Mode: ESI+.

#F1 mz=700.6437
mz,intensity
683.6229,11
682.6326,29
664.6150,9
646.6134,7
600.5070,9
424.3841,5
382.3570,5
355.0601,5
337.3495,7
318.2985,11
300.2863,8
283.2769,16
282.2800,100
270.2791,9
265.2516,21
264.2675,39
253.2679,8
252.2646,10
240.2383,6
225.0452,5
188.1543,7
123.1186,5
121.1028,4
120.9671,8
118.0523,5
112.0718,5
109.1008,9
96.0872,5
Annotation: Likely formula C42H85NO6 ([M+H]+, ion C42H86NO6+). Class: Sphingolipids. It comes off at 11.5 min.
Assigned peaks: 682.6326 C42H84NO5+ (loss of H2O); 646.6134 C42H80NO3+ (loss of 3 H2O); 318.2985 C18H40NO3+; 282.2800 C18H36NO+; 270.2791 C17H36NO+; 265.2516 C18H33O+; 264.2675 C18H34N+; 109.1008 C8H13+

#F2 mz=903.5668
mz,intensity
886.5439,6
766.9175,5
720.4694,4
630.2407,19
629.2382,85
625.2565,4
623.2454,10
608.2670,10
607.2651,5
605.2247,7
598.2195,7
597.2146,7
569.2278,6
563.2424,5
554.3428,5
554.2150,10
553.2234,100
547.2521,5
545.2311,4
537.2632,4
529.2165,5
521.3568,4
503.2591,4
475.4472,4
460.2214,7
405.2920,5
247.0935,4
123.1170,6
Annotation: Best ion formula, uncertain: C55H75N4O7+. This scan alone may not settle the call. It comes off at 11.7 min.
Assigned peaks: 608.2670 C37H38NO7+; 605.2247 C36H33N2O7+; 569.2278 C33H33N2O7+; 563.2424 C36H35O6+; 554.3428 C40H44NO+; 554.2150 C33H32NO7+; 553.2234 C34H33O7+; 547.2521 C30H35N4O6+; 545.2311 C36H33O5+; 537.2632 C35H37O5+; 521.3568 C29H49N2O6+; 503.2591 C35H35O3+; 475.4472 C27H59N2O4+; 460.2214 C27H30N3O4+; 247.0935 C9H15N2O6+; 123.1170 C9H15+

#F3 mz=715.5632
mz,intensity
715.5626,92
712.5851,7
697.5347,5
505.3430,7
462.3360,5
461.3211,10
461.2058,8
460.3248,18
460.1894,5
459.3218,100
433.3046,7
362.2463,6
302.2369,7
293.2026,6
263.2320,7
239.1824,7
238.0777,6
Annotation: Best ion formula, uncertain: C46H76NaO4+. This ion alone may not settle the call. It comes off at 11.9 min.
Assigned peaks: 715.5626 C46H76NaO4+ (precursor); 459.3218 C30H44NaO2+

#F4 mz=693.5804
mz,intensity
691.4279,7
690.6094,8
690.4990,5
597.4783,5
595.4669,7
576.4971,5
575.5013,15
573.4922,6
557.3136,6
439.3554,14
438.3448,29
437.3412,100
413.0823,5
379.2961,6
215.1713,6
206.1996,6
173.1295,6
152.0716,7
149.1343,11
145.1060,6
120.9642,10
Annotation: Best ion formula, uncertain: C46H77O4+. It comes off at 12.0 min.
Assigned peaks: 575.5013 C37H67O4+ (loss of C9H10); 439.3554 C30H47O2+; 437.3412 C30H45O2+

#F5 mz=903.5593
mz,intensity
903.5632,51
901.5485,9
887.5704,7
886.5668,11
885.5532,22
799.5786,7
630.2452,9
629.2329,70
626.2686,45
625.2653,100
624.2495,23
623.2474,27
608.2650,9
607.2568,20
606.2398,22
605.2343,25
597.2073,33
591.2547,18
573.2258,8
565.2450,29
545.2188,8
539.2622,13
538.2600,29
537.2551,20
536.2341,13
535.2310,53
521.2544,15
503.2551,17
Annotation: Likely formula C55H74N4O7 ([M+H]+, ion C55H75N4O7+). Class: Tetrapyrroles and derivatives. This scan alone may not settle the call. It comes off at 12.1 min.
Ranked candidates for C55H74N4O7 [M+H]+: 0.38 C=Cc1c(C)c2cc3nc(c4c5nc(cc6[nH]c(cc1[nH]2)c(C)c6CC)C(C)=C5C(=O)OC4(O)C(=O)OC)C(CCC(=O)OCC=C(C)CCCC(C)CCCC(C)CCCC(C)C)C3C; 0.62 not listed
Assigned peaks: 903.5632 C55H75N4O7+ (precursor); 885.5532 C55H73N4O6+ (loss of H2O); 799.5786 C54H75N2O3+ (loss of CN2O4); 625.2653 C35H37N4O7+; 623.2474 C35H35N4O7+; 608.2650 C37H38NO7+; 607.2568 C35H35N4O6+; 573.2258 C37H33O6+; 565.2450 C33H33N4O5+; 545.2188 C33H29N4O4+; 538.2600 C34H36NO5+

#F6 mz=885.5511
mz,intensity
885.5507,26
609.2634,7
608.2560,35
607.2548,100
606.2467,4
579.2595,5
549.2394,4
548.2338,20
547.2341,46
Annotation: Likely formula C55H72N4O6 ([M+H]+, ion C55H73N4O6+). Class: Tetrapyrroles and derivatives. It comes off at 12.1 min.
Ranked candidates for C55H72N4O6 [M+H]+: 0.30 C=CC1=C(C)C2=NC1=CC1=NC(=C(CC)C1=CO)C=c1[nH]c3c(c1C)C(=O)C(C(=O)OC)C=3C1=NC(=C2)C(C)C1CCC(=O)OCC=C(C)CCCC(C)CCCC(C)CCCC(C)C; 0.07 C=CC1=C(C)C2=NC1=CC1=NC(=CC3=NC4=C(C5=NC(=C2)C(C)C5CCC(=O)OCC=C(C)CCCC(C)CCCC(C)CCCC(C)C)C(O)(C(=O)OC)C(=O)C4=C3C)C(CC)=C1C; 0.04 C=CC1=C2C=C3N=C(C=c4[nH]c5c(c4C)C(=O)C(C(=O)OC)C=5C4=NC(=CC(=N2)C1=CO)C(C)C4CCC(=O)OCC=C(C)CCCC(C)CCCC(C)CCCC(C)C)C(CC)=C3C; 0.59 not listed
Assigned peaks: 885.5507 C55H73N4O6+ (precursor); 607.2548 C35H35N4O6+; 579.2595 C34H35N4O5+; 547.2341 C33H31N4O4+

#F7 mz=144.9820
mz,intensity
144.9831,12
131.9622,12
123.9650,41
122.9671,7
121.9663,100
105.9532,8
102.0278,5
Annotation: Likely inorganic or metal-containing ion. It comes off at 12.2 min.

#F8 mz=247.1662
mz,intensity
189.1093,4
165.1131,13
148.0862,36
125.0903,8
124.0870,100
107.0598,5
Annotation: Best ion formula, uncertain: C12H19N6+. It comes off at 12.2 min.
Assigned peaks: 165.1131 C8H13N4+ (loss of C4H6N2); 148.0862 C8H10N3+ (loss of C4H9N3); 124.0870 C6H10N3+ (loss of C6H9N3); 107.0598 C6H7N2+ (loss of C6H12N4)

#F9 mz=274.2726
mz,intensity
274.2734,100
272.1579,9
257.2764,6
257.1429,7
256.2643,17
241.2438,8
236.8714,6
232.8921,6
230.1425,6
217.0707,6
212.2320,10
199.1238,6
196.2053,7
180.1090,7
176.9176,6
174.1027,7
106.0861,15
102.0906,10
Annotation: Best ion formula, uncertain: C16H36NO2+. It comes off at 12.3 min.

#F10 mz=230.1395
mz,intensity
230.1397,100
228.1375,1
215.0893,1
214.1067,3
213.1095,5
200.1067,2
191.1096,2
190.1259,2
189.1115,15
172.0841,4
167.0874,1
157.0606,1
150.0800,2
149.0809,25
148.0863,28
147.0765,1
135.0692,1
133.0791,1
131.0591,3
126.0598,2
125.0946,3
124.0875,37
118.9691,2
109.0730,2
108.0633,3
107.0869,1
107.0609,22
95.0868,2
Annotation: Composition C12H16N5+; not identified further. This scan alone may not settle the call. It comes off at 12.3 min.
Assigned peaks: 148.0863 C8H10N3+ (loss of C4H6N2); 124.0875 C6H10N3+ (loss of C6H6N2); 107.0609 C6H7N2+ (loss of C6H9N3)

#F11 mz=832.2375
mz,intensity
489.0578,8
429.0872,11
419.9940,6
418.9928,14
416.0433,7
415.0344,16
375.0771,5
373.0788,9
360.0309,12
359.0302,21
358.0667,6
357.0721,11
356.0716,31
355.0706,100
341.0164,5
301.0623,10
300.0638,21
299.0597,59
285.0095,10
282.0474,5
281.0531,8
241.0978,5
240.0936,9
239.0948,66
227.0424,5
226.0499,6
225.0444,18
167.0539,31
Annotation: Likely siloxane background ion. It comes off at 12.4 min.

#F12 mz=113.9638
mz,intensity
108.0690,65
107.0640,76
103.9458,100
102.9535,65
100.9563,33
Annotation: Likely inorganic or metal-containing ion. This scan alone may not settle the call. It comes off at 12.5 min.

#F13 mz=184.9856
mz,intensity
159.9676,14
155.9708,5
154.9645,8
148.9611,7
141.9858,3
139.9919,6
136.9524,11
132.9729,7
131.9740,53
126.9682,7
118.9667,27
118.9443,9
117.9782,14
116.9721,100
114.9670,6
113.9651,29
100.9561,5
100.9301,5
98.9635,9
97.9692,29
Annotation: Likely inorganic or metal-containing ion. It comes off at 12.5 min.

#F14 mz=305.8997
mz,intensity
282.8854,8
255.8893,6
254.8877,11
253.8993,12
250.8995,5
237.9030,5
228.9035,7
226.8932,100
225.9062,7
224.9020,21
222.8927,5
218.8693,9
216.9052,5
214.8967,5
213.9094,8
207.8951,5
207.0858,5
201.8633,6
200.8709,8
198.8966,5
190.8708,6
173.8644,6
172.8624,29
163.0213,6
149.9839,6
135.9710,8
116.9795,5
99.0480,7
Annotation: Likely inorganic or metal-containing ion. It comes off at 12.5 min.

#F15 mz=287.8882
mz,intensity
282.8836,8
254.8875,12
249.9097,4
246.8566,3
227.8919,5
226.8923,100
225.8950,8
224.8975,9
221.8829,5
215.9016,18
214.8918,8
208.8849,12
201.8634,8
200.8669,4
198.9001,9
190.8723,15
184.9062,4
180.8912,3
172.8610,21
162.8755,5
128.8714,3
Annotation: Likely inorganic or metal-containing ion. It comes off at 12.6 min.

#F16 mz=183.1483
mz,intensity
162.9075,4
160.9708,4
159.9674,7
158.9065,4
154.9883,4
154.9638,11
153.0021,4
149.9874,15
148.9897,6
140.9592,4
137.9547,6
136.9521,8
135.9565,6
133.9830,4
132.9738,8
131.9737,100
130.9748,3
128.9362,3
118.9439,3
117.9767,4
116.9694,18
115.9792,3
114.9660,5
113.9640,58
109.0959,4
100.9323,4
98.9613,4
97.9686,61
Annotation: Likely inorganic or metal-containing ion. It comes off at 12.8 min.

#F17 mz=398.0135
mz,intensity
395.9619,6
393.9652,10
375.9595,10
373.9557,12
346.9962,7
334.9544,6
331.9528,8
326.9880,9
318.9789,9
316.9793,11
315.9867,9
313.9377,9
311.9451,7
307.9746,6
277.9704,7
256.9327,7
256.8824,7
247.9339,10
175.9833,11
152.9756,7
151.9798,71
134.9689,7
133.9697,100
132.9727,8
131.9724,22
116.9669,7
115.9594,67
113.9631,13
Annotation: Likely inorganic or metal-containing ion. It comes off at 12.9 min.

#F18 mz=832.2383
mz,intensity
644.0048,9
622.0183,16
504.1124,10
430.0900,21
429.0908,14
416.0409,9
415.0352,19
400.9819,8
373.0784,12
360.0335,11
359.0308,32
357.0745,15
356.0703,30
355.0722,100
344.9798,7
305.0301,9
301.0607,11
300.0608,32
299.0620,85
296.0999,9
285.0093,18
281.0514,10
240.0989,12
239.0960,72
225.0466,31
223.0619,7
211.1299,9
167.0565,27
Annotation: Likely siloxane background ion. It comes off at 13.2 min.

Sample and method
Species: Atta texana
Acquired on: maXis
This injection: material: fungus garden; extract: dichloromethane-methanol (2:1); setting: fungus garden layer B; method: C18 reversed phase LC, maXis Q-TOF, ESI positive
Study: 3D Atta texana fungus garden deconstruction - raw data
